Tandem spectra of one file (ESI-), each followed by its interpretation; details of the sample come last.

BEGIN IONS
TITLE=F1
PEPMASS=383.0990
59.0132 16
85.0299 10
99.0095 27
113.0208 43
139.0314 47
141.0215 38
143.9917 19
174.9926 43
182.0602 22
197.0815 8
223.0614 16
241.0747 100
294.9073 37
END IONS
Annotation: Fragments with one fitting formula: 99.0095 C4H3O3-, 85.0299 C4H5O2-, 59.0132 C2H3O2-. Retention 6.1 min. Energy setting: 30.

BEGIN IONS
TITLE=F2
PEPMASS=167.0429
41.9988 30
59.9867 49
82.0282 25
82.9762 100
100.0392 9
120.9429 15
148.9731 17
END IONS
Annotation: Likely Glutamine, NC(=O)CCC(N)C(=O)O (C5H10N2O3, [M+Na-2H]-). Likely class: Carboxylic acids and derivatives. This ion alone may not settle the call. Retention 6.1 min. Energy setting: 30.

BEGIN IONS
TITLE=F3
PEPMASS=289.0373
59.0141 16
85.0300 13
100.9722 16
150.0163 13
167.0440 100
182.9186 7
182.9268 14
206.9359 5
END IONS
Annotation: Reads as inorganic or metal-containing ion. A better scan would help confirm this. Retention 6.2 min. Energy setting: 30.

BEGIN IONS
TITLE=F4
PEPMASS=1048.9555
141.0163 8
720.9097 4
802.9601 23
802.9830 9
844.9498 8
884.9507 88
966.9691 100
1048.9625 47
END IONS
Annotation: Reads as salt cluster ion (C22H37O27PNa9K2-). Retention 6.1 min. Energy setting: 30.

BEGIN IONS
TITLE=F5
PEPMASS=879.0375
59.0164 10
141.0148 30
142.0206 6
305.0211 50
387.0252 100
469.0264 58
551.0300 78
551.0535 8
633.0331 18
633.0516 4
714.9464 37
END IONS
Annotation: Reads as salt cluster ion (C22H33O22Na10-). Retention 6.1 min. Energy setting: 30.

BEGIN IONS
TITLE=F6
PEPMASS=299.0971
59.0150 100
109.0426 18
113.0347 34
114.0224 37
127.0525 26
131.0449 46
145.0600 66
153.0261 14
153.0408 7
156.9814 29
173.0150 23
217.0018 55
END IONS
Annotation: Fragments with one fitting formula: 113.0347 C4H5N2O2-, 59.0150 C2H3O2-. Retention 6.1 min. Energy setting: 30.

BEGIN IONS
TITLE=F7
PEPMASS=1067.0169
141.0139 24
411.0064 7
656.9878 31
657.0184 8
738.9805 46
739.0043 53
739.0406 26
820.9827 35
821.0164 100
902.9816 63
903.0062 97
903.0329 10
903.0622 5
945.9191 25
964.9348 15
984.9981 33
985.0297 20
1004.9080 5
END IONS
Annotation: Reads as salt cluster ion (C24H37O26F3Na10K-). Retention 6.1 min. Energy setting: 30.

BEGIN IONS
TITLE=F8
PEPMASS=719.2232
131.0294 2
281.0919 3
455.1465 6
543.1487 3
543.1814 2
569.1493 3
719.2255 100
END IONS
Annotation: Ion formula probably C27H43O22-. A better scan would help confirm this. Retention 6.1 min. Energy setting: 30.

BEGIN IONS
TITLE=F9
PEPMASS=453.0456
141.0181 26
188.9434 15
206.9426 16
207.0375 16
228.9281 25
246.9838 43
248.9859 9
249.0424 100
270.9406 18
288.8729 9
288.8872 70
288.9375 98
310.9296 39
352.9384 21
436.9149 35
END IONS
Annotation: Reads as inorganic or metal-containing ion. A better scan would help confirm this. Retention 6.1 min. Energy setting: 30.

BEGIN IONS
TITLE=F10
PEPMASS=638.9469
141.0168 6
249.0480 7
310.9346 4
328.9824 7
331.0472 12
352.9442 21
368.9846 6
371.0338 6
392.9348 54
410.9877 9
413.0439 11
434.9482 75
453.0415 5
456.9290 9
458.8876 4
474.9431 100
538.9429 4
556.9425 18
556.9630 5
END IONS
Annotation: Reads as inorganic or metal-containing ion. Retention 6.1 min. Energy setting: 30.

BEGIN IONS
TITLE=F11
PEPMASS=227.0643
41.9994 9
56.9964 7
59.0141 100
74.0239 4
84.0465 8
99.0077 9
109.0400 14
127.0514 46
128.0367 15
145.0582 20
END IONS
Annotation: Fragments with one fitting formula: 84.0465 C4H6NO-, 59.0141 C2H3O2-. Retention 6.1 min. Energy setting: 30.

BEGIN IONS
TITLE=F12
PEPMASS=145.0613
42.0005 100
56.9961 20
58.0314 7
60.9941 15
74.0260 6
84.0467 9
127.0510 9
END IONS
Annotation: Ion formula probably C5H9N2O3-. This ion alone may not settle the call. Much of the strong signal is not assigned to this ion. Retention 6.1 min. Energy setting: 30.

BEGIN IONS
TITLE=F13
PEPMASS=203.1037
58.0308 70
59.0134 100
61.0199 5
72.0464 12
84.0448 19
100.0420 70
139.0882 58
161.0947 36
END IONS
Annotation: Losses from the precursor: C2H2O to 161.0947, CH2O2 + H2O to 139.0882. Fragments: 139.0882 C7H11N2O-, 84.0448 C4H6NO-, 59.0134 C2H3O2-, 58.0308 C2H4NO-. Ion C8H15N2O4-, likely [M-H]- of C8H16N2O4; structure open. Retention 6.1 min. Energy setting: 30.

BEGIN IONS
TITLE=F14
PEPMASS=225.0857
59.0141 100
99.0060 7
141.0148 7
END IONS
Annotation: Ion formula probably C8H14N2NaO4-. This ion alone may not settle the call. Retention 6.1 min. Energy setting: 30.

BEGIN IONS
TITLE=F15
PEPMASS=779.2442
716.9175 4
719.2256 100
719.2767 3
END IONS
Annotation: Losses from the precursor: C2H4O2 to 719.2256. Ion formula probably C29H47O24-. This ion alone may not settle the call. Retention 6.2 min. Energy setting: 30.

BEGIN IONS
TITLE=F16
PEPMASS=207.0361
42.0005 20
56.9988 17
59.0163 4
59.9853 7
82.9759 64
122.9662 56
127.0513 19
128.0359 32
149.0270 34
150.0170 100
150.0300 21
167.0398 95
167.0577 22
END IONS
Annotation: Unassigned. Retention 6.1 min. Energy setting: 30.

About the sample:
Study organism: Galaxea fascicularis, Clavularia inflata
Instrument: ABI Sciex 6600 TripleTOF
Study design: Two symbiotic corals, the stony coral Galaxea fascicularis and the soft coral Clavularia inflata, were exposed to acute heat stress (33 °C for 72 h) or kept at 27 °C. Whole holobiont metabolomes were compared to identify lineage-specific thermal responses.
Time: 72 h
Material: whole coral holobiont
Method: HILIC, negative mode
Treatment: heat stress (33 °C)
Study: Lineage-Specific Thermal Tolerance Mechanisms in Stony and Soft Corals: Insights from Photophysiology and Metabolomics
